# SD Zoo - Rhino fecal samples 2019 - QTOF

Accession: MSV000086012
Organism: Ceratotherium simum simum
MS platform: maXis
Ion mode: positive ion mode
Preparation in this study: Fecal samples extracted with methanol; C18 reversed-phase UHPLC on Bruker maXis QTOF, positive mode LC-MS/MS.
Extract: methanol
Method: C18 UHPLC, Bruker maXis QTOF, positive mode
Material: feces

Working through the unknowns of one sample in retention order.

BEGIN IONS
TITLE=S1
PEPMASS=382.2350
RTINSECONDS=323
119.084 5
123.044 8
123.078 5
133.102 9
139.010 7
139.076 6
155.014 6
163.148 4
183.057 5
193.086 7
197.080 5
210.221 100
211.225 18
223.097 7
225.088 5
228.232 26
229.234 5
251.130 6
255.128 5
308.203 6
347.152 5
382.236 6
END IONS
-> Tentative composition C17H37NO6P+. Confidence 0.66.
Annotated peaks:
  119.084 = C9H11+
  133.102 = C10H13+
  139.076 = C8H11O2+
  163.148 = C12H19+
  210.221 = C14H28N+
  225.088 = C8H18O5P+
  228.232 = C14H30NO+
  382.236 = C17H37NO6P+ precursor

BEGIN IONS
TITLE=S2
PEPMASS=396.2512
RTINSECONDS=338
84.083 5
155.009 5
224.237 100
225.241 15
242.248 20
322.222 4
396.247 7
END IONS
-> C18H39NO6P+; most likely C18H38NO6P as [M+H]+. No structure assigned. Confidence 0.79.
Annotated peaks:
  224.237 = C15H30N+
  242.248 = C15H32NO+
  396.247 = C18H39NO6P+ precursor

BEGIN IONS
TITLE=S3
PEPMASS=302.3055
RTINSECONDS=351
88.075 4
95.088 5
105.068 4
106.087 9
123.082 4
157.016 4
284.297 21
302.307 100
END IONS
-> The ion is C18H40NO2+.

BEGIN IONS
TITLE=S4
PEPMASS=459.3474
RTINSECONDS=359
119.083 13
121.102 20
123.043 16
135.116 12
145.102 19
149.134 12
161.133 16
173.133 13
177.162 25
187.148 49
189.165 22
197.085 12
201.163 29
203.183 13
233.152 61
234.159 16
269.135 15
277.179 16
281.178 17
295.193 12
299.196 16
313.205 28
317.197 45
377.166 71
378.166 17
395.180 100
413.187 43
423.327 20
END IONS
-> The ion is C29H47O4+. A better scan would help confirm this. Some main peaks are unassigned, so the spectrum may be mixed.

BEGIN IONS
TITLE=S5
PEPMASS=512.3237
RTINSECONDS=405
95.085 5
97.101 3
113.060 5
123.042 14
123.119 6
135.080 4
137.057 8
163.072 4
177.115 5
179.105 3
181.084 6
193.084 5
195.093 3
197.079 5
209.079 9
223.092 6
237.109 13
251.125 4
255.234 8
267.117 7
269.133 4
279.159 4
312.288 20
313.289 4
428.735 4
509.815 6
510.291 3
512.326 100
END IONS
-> By mass alone: 97.101 C7H13+, 95.085 C7H11+.

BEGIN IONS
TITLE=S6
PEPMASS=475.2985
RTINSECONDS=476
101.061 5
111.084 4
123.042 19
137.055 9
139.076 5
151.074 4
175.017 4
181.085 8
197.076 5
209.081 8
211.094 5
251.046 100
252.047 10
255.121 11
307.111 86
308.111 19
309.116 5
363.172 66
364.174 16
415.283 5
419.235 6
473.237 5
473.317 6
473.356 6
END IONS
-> Tentatively bis(2,4-ditert-butylphenyl) hydrogen phosphate, CC(C)(C)c1ccc(OP(=O)(O)Oc2ccc(C(C)(C)C)cc2C(C)(C)C)c(C(C)(C)C)c1 (C28H43O4P, [M+H]+). Likely class: Organic phosphoric acids and derivatives. Confidence 0.68.
Ranked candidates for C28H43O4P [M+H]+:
  bis(2,4-ditert-butylphenyl) hydrogen phosphate, CC(C)(C)c1ccc(OP(=O)(O)Oc2ccc(C(C)(C)C)cc2C(C)(C)C)c(C(C)(C)C)c1 0.68
  something else 0.32
Annotated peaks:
  251.046 = C12H12O4P+
  307.111 = C16H20O4P+
  363.172 = C20H28O4P+
  419.235 = C24H36O4P+ loss of C4H8

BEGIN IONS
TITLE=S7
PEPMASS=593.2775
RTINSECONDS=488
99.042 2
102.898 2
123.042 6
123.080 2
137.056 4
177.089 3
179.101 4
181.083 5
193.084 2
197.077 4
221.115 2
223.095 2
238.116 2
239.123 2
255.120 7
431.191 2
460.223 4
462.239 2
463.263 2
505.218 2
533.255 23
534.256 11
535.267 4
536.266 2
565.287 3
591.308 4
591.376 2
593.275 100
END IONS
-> Tentative composition C32H42NaO9+. A better scan would help confirm this. Confidence 0.67.
Annotated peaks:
  99.042 = C3H8NaO2+
  123.080 = C8H11O+
  177.089 = C9H14NaO2+
  221.115 = C11H18NaO3+
  239.123 = C11H20NaO4+
  593.275 = C32H42NaO9+ precursor

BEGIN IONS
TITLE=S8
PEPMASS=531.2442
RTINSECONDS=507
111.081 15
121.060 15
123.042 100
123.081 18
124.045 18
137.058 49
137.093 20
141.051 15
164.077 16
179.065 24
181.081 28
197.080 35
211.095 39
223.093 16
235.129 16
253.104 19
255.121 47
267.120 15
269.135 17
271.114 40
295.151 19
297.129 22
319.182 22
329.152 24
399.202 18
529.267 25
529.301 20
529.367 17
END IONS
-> Tentative composition C25H39O12+. A better scan would help confirm this. Some main peaks are unassigned, so the spectrum may be mixed.

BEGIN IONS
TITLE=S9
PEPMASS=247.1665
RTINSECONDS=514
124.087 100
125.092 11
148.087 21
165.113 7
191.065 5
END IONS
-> Tentative composition C12H19N6+. Confidence 0.74.
Annotated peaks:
  124.087 = C6H10N3+
  148.087 = C8H10N3+ loss of C4H9N3
  165.113 = C8H13N4+ loss of C4H6N2

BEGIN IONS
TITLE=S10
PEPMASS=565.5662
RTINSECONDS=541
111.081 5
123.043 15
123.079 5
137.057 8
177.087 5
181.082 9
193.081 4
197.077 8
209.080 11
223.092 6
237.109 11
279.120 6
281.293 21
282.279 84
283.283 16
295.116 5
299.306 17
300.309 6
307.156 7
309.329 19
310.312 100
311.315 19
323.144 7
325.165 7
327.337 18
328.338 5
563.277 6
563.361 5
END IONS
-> C36H73N2O2+; most likely C36H72N2O2 as [M+H]+. No structure assigned. A better scan would help confirm this. Confidence 0.74.
Ranked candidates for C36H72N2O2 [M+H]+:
  N-[2-(hexadecanoylamino)ethyl]octadecanamide, CCCCCCCCCCCCCCCCCC(=O)NCCNC(=O)CCCCCCCCCCCCCCC 0.22
  N-[4-(hexadecanoylamino)butyl]hexadecanamide, CCCCCCCCCCCCCCCC(=O)NCCCCNC(=O)CCCCCCCCCCCCCCC 0.09
  something else 0.69
Annotated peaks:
  111.081 = C7H11O+
  281.293 = C18H37N2+
  282.279 = C18H36NO+
  299.306 = C18H39N2O+
  309.329 = C20H41N2+
  310.312 = C20H40NO+
  327.337 = C20H43N2O+

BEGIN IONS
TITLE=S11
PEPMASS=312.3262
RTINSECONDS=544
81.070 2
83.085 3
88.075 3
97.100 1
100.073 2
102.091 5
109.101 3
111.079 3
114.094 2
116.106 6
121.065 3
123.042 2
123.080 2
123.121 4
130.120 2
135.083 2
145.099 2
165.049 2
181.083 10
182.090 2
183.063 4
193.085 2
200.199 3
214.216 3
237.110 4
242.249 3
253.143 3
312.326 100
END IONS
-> C20H42NO+; most likely C20H41NO as [M+H]+. No structure assigned.

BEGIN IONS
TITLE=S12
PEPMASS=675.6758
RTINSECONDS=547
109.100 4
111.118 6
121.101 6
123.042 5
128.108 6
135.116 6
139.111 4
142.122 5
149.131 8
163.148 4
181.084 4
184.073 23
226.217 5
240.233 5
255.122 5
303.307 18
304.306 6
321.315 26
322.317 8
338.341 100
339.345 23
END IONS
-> Tentative composition C44H87N2O2+. Confidence 0.85.
Annotated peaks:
  109.100 = C8H13+
  111.118 = C8H15+
  121.101 = C9H13+
  128.108 = C7H14NO+
  135.116 = C10H15+
  139.111 = C9H15O+
  142.122 = C8H16NO+
  149.131 = C11H17+
  163.148 = C12H19+
  226.217 = C14H28NO+
  240.233 = C15H30NO+
  303.307 = C22H39+
  321.315 = C22H41O+
  338.341 = C22H44NO+

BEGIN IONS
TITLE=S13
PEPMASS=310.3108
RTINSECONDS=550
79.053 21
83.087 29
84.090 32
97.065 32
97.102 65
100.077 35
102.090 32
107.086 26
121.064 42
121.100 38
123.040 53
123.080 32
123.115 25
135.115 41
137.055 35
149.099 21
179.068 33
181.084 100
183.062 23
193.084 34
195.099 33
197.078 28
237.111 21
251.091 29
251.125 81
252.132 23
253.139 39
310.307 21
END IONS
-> Tentative composition C20H40NO+. A better scan would help confirm this. Some main peaks are unassigned, so the spectrum may be mixed.

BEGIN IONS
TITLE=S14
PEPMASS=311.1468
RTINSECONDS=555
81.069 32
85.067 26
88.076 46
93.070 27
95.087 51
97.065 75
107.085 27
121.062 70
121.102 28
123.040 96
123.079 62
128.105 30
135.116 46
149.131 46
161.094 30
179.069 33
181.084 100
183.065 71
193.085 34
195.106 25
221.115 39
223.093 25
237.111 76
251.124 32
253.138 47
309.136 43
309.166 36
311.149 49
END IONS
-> Tentative composition C14H24NaO6+. Confidence 0.53.
Annotated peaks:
  81.069 = C6H9+
  93.070 = C7H9+
  97.065 = C6H9O+
  107.085 = C8H11+
  121.102 = C9H13+
  123.079 = C6H12NaO+
  135.116 = C10H15+
  161.094 = C9H14NaO+
  221.115 = C11H18NaO3+ loss of C3H6O3
  251.124 = C12H20NaO4+ loss of C2H4O2
  311.149 = C14H24NaO6+ precursor

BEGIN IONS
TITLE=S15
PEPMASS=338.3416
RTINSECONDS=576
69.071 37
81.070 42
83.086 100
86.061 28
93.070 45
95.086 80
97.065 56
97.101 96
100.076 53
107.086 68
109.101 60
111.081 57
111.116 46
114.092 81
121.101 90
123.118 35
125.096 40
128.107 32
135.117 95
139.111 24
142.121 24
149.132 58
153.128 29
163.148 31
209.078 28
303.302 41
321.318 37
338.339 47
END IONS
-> C22H44NO+; most likely C22H43NO as [M+H]+. No structure assigned. Likely class: Fatty Acyls. Confidence 0.96.
Annotated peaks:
  69.071 = C5H9+
  81.070 = C6H9+
  83.086 = C6H11+
  86.061 = C4H8NO+
  93.070 = C7H9+
  95.086 = C7H11+
  97.065 = C6H9O+
  97.101 = C7H13+
  100.076 = C5H10NO+
  107.086 = C8H11+
  109.101 = C8H13+
  111.081 = C7H11O+
  111.116 = C8H15+
  114.092 = C6H12NO+
  121.101 = C9H13+
  123.118 = C9H15+
  125.096 = C8H13O+
  128.107 = C7H14NO+
  135.117 = C10H15+
  139.111 = C9H15O+
  142.121 = C8H16NO+
  149.132 = C11H17+
  153.128 = C10H17O+
  163.148 = C12H19+
  303.302 = C22H39+ loss of H2O + NH3
  321.318 = C22H41O+ loss of NH3
  338.339 = C22H44NO+ precursor
